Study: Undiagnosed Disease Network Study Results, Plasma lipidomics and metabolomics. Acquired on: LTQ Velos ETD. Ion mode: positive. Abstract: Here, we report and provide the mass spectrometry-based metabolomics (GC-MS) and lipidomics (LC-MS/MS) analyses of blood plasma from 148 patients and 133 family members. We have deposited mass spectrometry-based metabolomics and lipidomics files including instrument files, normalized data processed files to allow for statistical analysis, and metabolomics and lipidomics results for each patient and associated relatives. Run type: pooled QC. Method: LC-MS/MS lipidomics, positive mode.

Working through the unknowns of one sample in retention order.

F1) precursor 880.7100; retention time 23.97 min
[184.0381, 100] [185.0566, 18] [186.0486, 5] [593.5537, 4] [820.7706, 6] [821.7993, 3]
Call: Best ion formula, uncertain: C52H97NO7P+. The selected precursor is its M+2 isotope peak.

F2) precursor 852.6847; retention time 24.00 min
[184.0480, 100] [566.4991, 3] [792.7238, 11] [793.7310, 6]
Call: Best ion formula, uncertain: C50H95NO7P+. This scan alone may not settle the call.

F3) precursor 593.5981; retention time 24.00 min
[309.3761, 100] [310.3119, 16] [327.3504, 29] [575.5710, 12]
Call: Best ion formula, uncertain: C38H77N2O2+. This scan alone may not settle the call. Some main peaks are unassigned, so the spectrum may be mixed.

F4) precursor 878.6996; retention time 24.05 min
[184.0763, 100](C12H10NO+) [592.5197, 4] [818.7733, 13] [819.7426, 11]
Call: Likely the lipid PC O-44:5 (C52H96NO7P, [M+H]+). (p = 0.75)

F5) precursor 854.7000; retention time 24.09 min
[184.0966, 100](C9H14NO3+) [185.0626, 6] [794.7580, 10] [795.7223, 17] [825.0334, 4]
Call: Best ion formula, uncertain: C50H97NO7P+. This scan alone may not settle the call. (p = 0.69)

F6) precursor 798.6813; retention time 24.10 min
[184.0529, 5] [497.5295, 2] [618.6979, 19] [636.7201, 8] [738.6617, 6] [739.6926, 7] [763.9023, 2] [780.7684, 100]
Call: Ion formula C47H92NO8+; adduct and structure open. This scan alone may not settle the call.

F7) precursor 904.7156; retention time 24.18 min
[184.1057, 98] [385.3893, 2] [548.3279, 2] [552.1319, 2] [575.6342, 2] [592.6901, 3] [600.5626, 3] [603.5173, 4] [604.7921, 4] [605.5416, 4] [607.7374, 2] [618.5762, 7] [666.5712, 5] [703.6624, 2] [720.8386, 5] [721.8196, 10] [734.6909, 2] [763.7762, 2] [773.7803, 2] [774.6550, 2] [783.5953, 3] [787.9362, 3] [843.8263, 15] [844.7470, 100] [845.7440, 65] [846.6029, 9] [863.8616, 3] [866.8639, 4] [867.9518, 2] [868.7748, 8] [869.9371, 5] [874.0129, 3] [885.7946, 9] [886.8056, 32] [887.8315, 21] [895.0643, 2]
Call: Best ion formula, uncertain: C54H99NO7P+. This scan alone may not settle the call.

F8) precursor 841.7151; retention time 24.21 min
[184.0398, 100](C11H6NO2+) [717.7651, 2] [780.7100, 4] [781.7107, 22] [782.6851, 14] [811.9567, 6] [823.7889, 31] [841.7110, 14](C49H98N2O6P+ (precursor))
Call: Likely the lipid SM 44:2;O2 (C49H97N2O6P, [M+H]+). This scan alone may not settle the call. (p = 0.76)

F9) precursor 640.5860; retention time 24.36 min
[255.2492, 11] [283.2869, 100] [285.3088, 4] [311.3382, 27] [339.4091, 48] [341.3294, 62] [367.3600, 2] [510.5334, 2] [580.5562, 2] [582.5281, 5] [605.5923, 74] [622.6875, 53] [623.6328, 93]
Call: Best ion formula, uncertain: C39H78NO5+.

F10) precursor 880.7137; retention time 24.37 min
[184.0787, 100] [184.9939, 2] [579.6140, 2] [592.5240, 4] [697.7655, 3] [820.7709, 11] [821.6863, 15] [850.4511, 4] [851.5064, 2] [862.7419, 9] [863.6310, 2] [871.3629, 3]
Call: Ion formula C52H99NO7P+; adduct and structure open. Some main peaks are unassigned, so the spectrum may be mixed.

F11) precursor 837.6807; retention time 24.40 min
[146.9820, 11](C2H5NaO4P+) [614.6240, 2] [632.6359, 2] [654.6170, 100] [778.6088, 42](C44H86NNaO6P+) [837.6837, 4](C47H95N2NaO6P+ (precursor))
Call: Likely the lipid SM 42:1;O2 (C47H95N2O6P, [M+Na]+). (p = 0.83)

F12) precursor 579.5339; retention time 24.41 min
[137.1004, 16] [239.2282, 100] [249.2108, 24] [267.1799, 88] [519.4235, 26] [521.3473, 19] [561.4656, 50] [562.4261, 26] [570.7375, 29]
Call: Ion formula C37H71O4+; adduct and structure open. This scan alone may not settle the call.

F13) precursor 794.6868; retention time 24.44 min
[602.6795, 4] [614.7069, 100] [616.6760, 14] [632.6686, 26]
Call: Ion formula C48H92NO7+; adduct and structure open. This scan alone may not settle the call. Some main peaks are unassigned, so the spectrum may be mixed.

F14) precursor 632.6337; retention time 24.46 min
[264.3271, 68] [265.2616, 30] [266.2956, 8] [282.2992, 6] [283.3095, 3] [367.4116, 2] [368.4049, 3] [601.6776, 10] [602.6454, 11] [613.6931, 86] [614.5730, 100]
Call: Ion formula C42H82NO2+; adduct and structure open. This scan alone may not settle the call. Some main peaks are unassigned, so the spectrum may be mixed.

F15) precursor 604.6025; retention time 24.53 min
[236.2670, 4] [264.2864, 72] [264.9203, 2] [282.2880, 6] [340.3617, 4] [574.6166, 15] [586.5930, 100](C40H76NO+) [587.2593, 2]
Call: Likely the lipid Cer 40:1;O2 (C40H79NO3, [M+H-H2O]+). This scan alone may not settle the call. (p = 0.81)
